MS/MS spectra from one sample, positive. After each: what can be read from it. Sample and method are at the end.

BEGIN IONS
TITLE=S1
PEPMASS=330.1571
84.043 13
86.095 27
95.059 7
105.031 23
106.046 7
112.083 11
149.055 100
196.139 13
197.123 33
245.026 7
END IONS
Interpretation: Tentative composition C15H24NO7+. This ion alone may not settle the call. Much of the strong signal is not assigned to this ion. Retention 66 s.

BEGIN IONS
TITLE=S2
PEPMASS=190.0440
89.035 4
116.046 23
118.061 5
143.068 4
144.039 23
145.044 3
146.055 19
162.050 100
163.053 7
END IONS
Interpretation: Losses from the precursor: CO to 162.050, CO2 to 146.055, CH2O2 to 144.039. Candidate ion formulas, none certain: C5H8N3O5+ (score 0.34, explains 72%). Retention 71 s.

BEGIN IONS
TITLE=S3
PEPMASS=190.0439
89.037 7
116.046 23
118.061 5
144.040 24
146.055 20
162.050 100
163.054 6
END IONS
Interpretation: Losses from the precursor: CO to 162.050, CO2 to 146.055, CH2O2 to 144.040. Candidate ion formulas, none certain: C5H8N3O5+ (score 0.28, explains 69%). Retention 73 s.

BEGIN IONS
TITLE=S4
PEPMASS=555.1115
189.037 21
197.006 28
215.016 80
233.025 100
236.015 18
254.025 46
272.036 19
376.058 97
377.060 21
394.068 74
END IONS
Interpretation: Candidate ion formulas, none certain: C25H24NaO13+ (score 0.23, explains 100%). Retention 80 s.

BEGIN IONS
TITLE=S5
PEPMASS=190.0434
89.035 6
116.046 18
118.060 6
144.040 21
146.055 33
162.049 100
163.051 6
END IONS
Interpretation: Losses from the precursor: CO to 162.049, CO2 to 146.055. Retention 83 s.

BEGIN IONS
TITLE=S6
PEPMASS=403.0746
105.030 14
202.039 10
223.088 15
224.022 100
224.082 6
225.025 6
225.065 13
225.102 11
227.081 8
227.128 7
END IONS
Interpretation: Candidate ion formulas, none certain: C17H20N2NaO4S2+ (score 0.13, explains 100%). Retention 84 s.

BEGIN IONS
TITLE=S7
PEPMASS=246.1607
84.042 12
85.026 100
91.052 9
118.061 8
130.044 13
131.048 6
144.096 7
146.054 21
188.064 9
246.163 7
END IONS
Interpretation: Candidate ion formulas, none certain: C14H20N3O+ (score 0.10, explains 29%). Retention 91 s.

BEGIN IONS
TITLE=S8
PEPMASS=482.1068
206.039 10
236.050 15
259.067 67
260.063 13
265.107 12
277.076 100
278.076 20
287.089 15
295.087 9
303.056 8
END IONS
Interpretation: Candidate ion formulas, none certain: C16H24N3O12S+ (score 0.10, explains 100%). Retention 94 s.

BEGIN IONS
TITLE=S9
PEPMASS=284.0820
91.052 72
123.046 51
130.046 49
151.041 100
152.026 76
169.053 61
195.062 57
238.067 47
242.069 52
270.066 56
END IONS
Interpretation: Unknown. Retention 94 s.

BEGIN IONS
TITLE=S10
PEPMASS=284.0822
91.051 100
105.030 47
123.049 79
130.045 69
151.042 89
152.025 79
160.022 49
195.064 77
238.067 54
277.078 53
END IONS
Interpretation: Unknown. Retention 96 s.

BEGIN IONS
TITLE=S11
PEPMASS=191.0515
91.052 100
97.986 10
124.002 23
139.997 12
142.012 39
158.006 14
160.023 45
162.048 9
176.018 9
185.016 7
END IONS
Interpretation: No confident match or formula. Retention 108 s.

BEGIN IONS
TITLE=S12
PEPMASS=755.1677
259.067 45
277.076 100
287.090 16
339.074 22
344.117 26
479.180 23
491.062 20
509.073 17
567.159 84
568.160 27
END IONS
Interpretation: Candidate ion formulas, none certain: C32H35O21+ (score 0.44, explains 97%). Retention 111 s.

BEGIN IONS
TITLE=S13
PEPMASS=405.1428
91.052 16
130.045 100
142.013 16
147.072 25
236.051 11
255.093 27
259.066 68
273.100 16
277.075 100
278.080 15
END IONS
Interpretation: Losses from the precursor: C5H8O4 to 273.100. Small ions: 142.013 C5H4NO4+. Retention 114 s.

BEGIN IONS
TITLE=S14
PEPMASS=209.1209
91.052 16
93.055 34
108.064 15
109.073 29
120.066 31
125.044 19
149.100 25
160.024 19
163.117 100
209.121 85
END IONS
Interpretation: Losses from the precursor: C2H4O2 to 149.100. Small ions: 108.064 C3H10NO3+. Retention 119 s.

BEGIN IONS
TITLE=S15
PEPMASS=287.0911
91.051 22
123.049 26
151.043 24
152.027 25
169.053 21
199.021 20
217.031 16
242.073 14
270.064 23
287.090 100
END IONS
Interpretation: Losses from the precursor: NH3 to 270.064. Retention 120 s.

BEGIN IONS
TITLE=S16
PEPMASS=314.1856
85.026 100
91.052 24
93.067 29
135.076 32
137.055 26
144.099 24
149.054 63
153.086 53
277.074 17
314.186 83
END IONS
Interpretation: No confident match or formula. Retention 122 s.

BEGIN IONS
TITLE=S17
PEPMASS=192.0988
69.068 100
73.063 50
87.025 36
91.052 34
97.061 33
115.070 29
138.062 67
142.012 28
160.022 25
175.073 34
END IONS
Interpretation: Losses from the precursor: NH3 to 175.073. Small ions: 69.068 C5H9+. Retention 125 s.

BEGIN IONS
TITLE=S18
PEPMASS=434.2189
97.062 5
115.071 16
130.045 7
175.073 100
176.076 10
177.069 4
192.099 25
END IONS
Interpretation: Composition C23H32NO7+; not identified further. A better scan would help confirm this. Much of the strong signal is not assigned to this ion. Retention 127 s.

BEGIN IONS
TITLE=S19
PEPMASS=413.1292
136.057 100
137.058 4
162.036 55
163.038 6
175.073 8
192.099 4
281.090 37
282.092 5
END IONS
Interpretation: Losses from the precursor: C5H8O4 to 281.090. Candidate ion formulas, none certain: C16H21N4O9+ (score 0.12, explains 92%). Retention 127 s.

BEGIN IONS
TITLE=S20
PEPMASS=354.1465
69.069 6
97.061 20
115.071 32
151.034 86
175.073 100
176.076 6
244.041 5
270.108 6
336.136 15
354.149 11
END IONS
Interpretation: Losses from the precursor: H2O to 336.136. Small ions: 69.069 C5H9+. Retention 135 s.

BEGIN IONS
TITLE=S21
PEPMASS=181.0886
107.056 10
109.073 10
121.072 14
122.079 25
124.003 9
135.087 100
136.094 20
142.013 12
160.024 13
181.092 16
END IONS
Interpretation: Unknown. Retention 136 s.

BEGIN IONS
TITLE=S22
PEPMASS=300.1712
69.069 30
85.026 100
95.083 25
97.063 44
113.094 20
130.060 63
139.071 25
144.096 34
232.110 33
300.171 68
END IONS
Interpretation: Losses from the precursor: C5H8 to 232.110. Small ions: 69.069 C5H9+. Retention 143 s.

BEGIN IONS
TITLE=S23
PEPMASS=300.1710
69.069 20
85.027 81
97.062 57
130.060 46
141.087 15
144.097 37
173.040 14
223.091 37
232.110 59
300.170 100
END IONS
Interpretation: Losses from the precursor: C5H8 to 232.110. Candidate ion formulas, none certain: C17H22N3O2+ (score 0.58, explains 57%). Top candidate: [M+H]+ of C17H21N3O2. Under C17H22N3O2+: fragments: 232.110 C12H14N3O2+, 130.060 C4H8N3O2+, 69.069 C5H9+. Retention 148 s.

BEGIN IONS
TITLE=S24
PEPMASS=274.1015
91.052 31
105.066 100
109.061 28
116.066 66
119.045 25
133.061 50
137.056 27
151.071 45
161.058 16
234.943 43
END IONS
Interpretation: Unassigned. Retention 150 s.

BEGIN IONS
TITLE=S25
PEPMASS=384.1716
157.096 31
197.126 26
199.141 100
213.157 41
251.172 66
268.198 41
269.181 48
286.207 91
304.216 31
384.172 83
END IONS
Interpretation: Losses from the precursor: SO3 to 304.216. Retention 160 s.

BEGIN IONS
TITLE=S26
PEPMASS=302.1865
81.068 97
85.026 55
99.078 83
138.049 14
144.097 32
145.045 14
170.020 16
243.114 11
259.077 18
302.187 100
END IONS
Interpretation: Losses from the precursor: C3H9N to 243.114. Retention 161 s.

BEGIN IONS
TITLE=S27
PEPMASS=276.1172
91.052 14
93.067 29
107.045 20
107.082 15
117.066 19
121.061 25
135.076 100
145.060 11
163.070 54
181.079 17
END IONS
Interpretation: Candidate ion formulas, none certain: C10H18N3O6+ (score 0.18, explains 79%). Retention 166 s.

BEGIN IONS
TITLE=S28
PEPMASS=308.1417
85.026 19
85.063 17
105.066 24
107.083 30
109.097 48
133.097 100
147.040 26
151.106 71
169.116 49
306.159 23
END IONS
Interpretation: Small ions: 151.106 C5H15N2O3+. Retention 168 s.

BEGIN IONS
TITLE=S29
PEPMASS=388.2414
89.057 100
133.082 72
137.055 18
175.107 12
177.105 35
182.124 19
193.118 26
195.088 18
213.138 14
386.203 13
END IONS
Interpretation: Not annotated. Retention 170 s.

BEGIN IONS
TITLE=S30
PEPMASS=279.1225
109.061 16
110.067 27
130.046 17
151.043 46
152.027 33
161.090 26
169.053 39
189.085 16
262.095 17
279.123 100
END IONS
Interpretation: Losses from the precursor: NH3 to 262.095. Retention 176 s.

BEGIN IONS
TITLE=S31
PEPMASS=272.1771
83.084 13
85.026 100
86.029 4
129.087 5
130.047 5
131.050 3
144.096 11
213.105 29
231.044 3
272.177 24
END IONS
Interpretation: Losses from the precursor: C3H9N to 213.105. Candidate ion formulas, none certain: C16H22N3O+ (score 0.18, explains 34%). Retention 182 s.

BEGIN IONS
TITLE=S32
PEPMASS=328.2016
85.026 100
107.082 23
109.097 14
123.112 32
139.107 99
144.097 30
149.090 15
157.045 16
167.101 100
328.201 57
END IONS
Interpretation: Small ions: 149.090 C5H13N2O3+. Retention 198 s.

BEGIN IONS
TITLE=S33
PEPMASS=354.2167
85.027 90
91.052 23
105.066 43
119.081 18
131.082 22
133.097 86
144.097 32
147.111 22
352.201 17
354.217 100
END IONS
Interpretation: Unassigned. Retention 205 s.

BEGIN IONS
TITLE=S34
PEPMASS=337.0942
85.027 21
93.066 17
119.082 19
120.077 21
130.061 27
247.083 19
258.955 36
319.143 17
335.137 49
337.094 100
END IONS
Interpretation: No confident match or formula. Retention 206 s.

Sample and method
Source: Homo sapiens
Instrument: impact
Preparation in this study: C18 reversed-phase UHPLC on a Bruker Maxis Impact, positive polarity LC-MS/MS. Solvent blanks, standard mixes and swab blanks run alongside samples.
Clinical group: non-type 1 diabetes
Method: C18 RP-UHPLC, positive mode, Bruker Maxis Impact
Material: Urine
Data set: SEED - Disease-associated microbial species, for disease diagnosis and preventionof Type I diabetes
